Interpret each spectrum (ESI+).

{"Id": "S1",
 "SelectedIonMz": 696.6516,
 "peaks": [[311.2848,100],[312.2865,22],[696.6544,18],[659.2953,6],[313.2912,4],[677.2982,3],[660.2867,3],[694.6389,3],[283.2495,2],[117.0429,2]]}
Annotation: Tentative composition C43H86NO5+. This scan alone may not settle the call. Elutes at 5.5 min.

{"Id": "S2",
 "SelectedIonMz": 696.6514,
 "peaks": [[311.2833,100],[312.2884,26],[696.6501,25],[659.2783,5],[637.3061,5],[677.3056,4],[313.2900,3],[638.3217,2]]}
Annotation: Tentative composition C43H86NO5+. This scan alone may not settle the call. Elutes at 5.5 min.

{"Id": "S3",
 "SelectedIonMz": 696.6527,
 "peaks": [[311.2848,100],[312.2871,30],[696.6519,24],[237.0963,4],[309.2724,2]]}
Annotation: Tentative composition C43H86NO5+. This scan alone may not settle the call. Elutes at 5.5 min.

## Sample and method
Instrument: impact HD
Run type: pooled QC
Dataset: Moorena bouillonii extracts
MassIVE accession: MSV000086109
